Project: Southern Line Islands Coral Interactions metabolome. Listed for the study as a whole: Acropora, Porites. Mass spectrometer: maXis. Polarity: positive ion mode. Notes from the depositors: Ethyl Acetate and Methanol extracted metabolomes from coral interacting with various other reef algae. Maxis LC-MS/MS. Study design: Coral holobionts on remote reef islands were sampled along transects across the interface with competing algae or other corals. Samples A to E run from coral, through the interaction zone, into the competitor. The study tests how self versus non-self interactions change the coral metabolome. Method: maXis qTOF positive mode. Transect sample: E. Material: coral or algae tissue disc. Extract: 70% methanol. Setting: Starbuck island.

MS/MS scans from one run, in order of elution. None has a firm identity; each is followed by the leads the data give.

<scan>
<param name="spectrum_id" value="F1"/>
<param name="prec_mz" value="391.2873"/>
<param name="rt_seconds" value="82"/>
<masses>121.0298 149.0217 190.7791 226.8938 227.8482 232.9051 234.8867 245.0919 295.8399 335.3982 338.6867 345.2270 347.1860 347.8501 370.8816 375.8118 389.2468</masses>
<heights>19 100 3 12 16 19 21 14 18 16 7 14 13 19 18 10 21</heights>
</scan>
Tentatively Diisooctyl phthalate, CC(C)CCCCCOC(=O)c1ccccc1C(=O)OCCCCCC(C)C or a related isomer (C24H38O4, [M+H]+). Some main peaks are unassigned, so the spectrum may be mixed.

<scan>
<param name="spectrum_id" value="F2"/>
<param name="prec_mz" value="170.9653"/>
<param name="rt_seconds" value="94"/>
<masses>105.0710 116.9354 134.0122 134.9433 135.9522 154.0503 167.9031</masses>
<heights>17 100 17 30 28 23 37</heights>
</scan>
Likely inorganic or metal-containing ion. This scan alone may not settle the call.

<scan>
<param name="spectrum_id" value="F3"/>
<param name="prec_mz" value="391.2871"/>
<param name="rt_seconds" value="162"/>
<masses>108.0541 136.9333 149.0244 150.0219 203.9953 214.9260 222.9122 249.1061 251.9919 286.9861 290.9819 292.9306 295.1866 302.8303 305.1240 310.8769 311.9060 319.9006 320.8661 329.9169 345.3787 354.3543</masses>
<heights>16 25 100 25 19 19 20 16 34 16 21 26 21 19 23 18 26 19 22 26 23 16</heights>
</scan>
Composition C24H39O4+; not identified further. This scan alone may not settle the call. Some main peaks are unassigned, so the spectrum may be mixed.

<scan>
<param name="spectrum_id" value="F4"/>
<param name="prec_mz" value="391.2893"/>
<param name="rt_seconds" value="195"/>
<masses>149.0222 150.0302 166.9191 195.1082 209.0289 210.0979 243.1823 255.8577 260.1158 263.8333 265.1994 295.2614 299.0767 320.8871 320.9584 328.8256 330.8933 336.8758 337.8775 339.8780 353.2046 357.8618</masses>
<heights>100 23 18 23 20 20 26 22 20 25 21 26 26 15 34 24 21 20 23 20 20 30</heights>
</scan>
Best ion formula, uncertain: C24H39O4+. This scan alone may not settle the call. Some main peaks are unassigned, so the spectrum may be mixed.

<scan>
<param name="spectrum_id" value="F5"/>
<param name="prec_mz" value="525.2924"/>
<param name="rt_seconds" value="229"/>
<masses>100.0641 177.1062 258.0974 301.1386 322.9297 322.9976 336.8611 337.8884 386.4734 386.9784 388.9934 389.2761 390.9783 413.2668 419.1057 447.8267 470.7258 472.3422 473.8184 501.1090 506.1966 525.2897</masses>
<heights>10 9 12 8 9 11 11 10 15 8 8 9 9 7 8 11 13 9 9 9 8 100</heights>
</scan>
Best ion formula, uncertain: C22H46NaO12+. Another ion of the same compound would help confirm this.

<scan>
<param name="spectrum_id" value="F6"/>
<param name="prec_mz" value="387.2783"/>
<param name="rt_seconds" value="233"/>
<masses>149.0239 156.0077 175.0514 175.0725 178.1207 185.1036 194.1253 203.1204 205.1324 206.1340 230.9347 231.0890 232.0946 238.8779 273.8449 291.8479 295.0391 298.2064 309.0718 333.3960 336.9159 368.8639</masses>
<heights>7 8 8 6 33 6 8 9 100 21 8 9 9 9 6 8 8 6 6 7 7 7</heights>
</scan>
Best ion formula, uncertain: C20H36N4NaO2+. This scan alone may not settle the call.
Peak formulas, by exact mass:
- m/z 194.1253 C8H17N3NaO+
- m/z 175.0725 C9H12NaO2+

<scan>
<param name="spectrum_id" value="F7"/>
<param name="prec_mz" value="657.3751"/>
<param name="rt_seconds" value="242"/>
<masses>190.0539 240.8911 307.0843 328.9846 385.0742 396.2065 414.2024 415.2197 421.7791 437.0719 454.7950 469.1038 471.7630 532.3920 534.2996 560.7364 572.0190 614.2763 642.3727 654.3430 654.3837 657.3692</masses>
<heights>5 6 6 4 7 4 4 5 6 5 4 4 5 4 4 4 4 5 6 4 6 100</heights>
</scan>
Best ion formula, uncertain: C28H58NaO15+. Another ion of the same compound would help confirm this.

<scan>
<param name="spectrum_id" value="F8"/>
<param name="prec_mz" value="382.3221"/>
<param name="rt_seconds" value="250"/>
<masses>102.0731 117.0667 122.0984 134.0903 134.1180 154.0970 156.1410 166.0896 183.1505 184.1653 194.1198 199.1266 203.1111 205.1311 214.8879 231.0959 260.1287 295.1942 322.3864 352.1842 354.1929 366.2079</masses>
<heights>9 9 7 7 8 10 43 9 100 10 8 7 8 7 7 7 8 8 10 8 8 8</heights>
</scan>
Best ion formula, uncertain: C20H40N5O2+. Another ion of the same compound would help confirm this.
Peak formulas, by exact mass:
- m/z 194.1198 C11H16NO2+
- m/z 183.1505 C10H19N2O+
- m/z 154.0970 C7H12N3O+
- m/z 134.1180 C6H16NO2+
- m/z 117.0667 C4H9N2O2+

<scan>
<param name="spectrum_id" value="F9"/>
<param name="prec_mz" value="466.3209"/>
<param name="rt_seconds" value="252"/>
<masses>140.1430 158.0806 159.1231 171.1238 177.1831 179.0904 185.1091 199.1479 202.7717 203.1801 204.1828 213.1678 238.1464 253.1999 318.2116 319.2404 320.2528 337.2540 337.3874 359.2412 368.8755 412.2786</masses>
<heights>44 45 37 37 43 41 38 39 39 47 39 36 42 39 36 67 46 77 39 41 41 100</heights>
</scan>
Tentatively glycocholic acid, CC(CCC(=O)NCC(=O)O)C1CCC2C3C(O)CC4CC(O)CCC4(C)C3CC(O)C12C or a related isomer (C26H43NO6, [M+H]+).
Peak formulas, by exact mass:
- m/z 359.2412 C19H35O6+
- m/z 337.2540 C24H33O+
- m/z 319.2404 C24H31+
- m/z 238.1464 C13H20NO3+
- m/z 203.1801 C15H23+
- m/z 199.1479 C15H19+
- m/z 179.0904 C7H15O5+
- m/z 158.0806 C7H12NO3+
- m/z 140.1430 C9H18N+

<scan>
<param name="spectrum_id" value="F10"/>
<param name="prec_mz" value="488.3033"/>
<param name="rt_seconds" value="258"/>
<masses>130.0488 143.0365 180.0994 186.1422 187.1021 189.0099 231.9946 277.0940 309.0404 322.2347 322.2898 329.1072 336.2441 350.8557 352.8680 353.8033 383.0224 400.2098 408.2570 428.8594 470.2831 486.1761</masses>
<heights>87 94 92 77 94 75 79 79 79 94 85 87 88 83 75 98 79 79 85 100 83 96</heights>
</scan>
Best ion formula, uncertain: C26H43NNaO6+. Another ion of the same compound would help confirm this.

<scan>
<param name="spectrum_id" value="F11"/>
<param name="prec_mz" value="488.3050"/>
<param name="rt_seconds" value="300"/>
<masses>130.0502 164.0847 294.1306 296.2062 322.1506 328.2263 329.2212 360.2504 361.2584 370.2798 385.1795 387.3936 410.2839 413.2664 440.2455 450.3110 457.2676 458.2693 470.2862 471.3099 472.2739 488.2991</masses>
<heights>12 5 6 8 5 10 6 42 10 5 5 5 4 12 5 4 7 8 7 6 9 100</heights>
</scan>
Best ion formula, uncertain: C26H43NNaO6+. This scan alone may not settle the call.
Peak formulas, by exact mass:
- m/z 488.2991 C26H43NNaO6+ (precursor)
- m/z 470.2862 C26H41NNaO5+ (H2O lost)
- m/z 413.2664 C24H38NaO4+ (C2H5NO2 lost)
- m/z 361.2584 C19H37O6+
- m/z 296.2062 C13H30NO6+
- m/z 130.0502 C5H8NO3+

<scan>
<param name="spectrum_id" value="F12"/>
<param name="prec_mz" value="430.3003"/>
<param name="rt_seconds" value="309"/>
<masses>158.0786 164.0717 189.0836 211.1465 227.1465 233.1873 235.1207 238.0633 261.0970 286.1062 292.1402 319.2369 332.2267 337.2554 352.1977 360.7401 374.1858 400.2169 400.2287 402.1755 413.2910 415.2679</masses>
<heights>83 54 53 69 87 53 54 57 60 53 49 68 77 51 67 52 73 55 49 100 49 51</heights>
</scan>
Best ion formula, uncertain: C26H40NO4+. This scan alone may not settle the call. Some main peaks are unassigned, so the spectrum may be mixed.

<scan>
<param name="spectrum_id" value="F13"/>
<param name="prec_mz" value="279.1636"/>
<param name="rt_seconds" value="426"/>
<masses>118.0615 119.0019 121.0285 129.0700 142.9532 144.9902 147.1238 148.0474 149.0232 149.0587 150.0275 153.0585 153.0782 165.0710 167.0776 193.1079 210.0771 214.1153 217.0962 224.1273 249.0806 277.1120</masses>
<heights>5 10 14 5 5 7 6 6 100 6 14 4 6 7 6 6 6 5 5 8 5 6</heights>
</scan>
Best ion formula, uncertain: C16H23O4+. This scan alone may not settle the call.
Peak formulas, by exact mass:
- m/z 165.0710 C13H9+
- m/z 149.0587 C9H9O2+
- m/z 149.0232 C8H5O3+
- m/z 129.0700 C10H9+
- m/z 121.0285 C7H5O2+
Possible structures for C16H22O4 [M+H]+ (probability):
- Dibutyl phthalate, CCCCOC(=O)c1ccccc1C(=O)OCCCC (0.13)
- Diisobutyl phthalate, CC(C)COC(=O)c1ccccc1C(=O)OCC(C)C (0.03)
- not listed (0.84)

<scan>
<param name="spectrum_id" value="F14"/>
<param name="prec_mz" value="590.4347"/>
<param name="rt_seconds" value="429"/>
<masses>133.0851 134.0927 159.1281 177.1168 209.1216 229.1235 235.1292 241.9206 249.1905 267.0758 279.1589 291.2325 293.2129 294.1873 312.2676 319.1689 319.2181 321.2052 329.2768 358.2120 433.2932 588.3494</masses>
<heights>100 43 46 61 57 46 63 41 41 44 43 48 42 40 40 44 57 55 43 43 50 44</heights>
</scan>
Best ion formula, uncertain: C31H60NO9+. This scan alone may not settle the call.
Peak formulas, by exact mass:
- m/z 321.2052 C19H29O4+
- m/z 319.1689 C22H23O2+
- m/z 312.2676 C22H34N+
- m/z 294.1873 C20H24NO+
- m/z 293.2129 C18H29O3+
- m/z 291.2325 C19H31O2+
- m/z 279.1589 C16H23O4+
- m/z 229.1235 C15H17O2+

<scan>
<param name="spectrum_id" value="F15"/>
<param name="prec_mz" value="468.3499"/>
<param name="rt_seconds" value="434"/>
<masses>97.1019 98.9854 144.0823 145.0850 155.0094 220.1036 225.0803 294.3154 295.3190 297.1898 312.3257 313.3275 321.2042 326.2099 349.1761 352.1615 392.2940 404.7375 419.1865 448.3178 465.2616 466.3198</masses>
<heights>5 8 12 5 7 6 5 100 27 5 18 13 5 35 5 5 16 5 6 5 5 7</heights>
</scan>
Best ion formula, uncertain: C23H51NO6P+. This scan alone may not settle the call.
Peak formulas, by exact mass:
- m/z 392.2940 C20H43NO4P+ (C3H8O2 lost)
- m/z 326.2099 C14H33NO5P+
- m/z 312.3257 C20H42NO+
- m/z 294.3154 C20H40N+
- m/z 155.0094 C3H8O5P+
- m/z 144.0823 C10H10N+
- m/z 98.9854 H4O4P+
- m/z 97.1019 C7H13+

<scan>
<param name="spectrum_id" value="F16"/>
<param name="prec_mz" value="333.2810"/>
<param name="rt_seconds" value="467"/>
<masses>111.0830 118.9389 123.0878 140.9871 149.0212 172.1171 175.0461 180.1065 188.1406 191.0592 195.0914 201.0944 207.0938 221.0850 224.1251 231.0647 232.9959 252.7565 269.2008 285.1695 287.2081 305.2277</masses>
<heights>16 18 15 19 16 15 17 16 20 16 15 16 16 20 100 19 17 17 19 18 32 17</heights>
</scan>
Best ion formula, uncertain: C20H38NaO2+. Another ion of the same compound would help confirm this. Some main peaks are unassigned, so the spectrum may be mixed.

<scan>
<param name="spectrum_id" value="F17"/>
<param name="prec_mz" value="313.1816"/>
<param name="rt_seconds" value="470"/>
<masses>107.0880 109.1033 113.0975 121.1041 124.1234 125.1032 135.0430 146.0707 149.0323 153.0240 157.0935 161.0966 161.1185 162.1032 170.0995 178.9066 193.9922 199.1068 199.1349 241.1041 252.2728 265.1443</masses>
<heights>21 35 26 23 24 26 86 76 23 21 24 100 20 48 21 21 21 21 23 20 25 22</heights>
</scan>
Best ion formula, uncertain: C20H25O3+. Some main peaks are unassigned, so the spectrum may be mixed.

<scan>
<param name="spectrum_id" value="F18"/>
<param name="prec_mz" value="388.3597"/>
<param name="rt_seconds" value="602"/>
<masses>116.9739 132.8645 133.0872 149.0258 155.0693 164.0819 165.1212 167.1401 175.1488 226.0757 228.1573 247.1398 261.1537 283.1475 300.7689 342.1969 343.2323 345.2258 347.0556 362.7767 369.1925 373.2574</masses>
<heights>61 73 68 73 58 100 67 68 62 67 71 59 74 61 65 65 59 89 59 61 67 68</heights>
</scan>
Best ion formula, uncertain: C24H47NNaO+. Another ion of the same compound would help confirm this. Some main peaks are unassigned, so the spectrum may be mixed.

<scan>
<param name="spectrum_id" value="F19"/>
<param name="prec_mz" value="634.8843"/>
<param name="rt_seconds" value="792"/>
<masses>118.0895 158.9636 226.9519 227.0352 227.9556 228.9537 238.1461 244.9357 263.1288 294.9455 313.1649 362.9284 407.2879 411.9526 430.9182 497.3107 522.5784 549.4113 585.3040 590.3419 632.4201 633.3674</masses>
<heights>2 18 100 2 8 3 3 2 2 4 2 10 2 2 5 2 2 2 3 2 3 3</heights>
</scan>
Likely inorganic or metal-containing ion.
